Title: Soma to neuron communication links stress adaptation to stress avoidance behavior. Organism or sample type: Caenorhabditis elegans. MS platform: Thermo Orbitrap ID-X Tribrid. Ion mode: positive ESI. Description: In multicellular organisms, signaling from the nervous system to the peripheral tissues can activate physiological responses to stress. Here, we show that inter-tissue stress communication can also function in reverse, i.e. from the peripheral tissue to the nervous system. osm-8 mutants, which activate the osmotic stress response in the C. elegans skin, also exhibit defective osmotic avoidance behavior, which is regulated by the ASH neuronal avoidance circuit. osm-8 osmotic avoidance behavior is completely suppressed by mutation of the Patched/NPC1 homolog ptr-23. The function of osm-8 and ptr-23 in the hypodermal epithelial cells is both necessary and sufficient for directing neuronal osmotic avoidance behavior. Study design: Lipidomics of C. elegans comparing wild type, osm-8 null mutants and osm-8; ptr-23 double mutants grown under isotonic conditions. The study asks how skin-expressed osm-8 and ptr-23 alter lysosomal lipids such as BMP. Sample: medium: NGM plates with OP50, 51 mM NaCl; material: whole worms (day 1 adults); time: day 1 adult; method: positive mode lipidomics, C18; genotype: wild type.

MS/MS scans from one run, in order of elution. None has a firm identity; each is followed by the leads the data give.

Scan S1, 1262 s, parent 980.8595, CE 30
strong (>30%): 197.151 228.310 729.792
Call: Ion formula probably C61H115NNaO6+. Another ion of the same compound would help confirm this.

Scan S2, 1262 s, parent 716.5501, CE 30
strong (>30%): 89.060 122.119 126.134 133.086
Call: C36H78NO12+; most likely C36H74O12 as [M+NH4]+. No structure assigned. Likely class: Organooxygen compounds. This scan alone may not settle the call.
Assigned peaks: 89.060 C4H9O2+; 133.086 C6H13O3+
Ranked candidates for C36H74O12 [M+NH4]+: CCCCCCCCCCCCCCOCCOCCOCCOCCOCCOCCOCCOCCOCCOCCOCCO (0.42); not listed (0.58)

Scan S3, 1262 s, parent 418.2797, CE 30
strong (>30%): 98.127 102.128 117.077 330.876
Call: Ion formula probably C21H40NO7+. This scan alone may not settle the call.

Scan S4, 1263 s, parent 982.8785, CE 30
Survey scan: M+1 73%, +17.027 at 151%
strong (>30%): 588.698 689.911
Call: Ion formula probably C63H116NO6+. This scan alone may not settle the call.

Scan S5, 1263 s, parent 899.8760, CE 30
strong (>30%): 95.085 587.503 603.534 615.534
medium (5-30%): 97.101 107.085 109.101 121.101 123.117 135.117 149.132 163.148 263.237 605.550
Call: Small ions: 163.148 C12H19+, 149.132 C11H17+, 135.117 C10H15+, 123.117 C9H15+, 121.101 C9H13+, 109.101 C8H13+, 107.085 C8H11+, 97.101 C7H13+, 95.085 C7H11+.

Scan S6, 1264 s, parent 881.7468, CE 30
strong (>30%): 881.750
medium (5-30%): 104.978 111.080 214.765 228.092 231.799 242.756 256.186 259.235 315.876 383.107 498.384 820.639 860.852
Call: Ion formula probably C55H100NaO6+. What was isolated is the M+2 isotope of that ion.

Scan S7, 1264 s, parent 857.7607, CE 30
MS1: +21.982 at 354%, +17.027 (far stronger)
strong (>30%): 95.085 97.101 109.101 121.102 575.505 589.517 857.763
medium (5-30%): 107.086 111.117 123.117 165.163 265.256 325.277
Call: Small ions: 165.163 C12H21+, 111.117 C8H15+, 109.101 C8H13+, 107.086 C8H11+, 97.101 C7H13+, 95.085 C7H11+.

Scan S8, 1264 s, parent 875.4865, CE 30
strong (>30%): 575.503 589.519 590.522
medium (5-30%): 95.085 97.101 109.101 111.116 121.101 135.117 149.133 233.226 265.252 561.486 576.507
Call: Small ions: 135.117 C10H15+, 121.101 C9H13+, 111.116 C8H15+, 109.101 C8H13+, 97.101 C7H13+, 95.085 C7H11+.
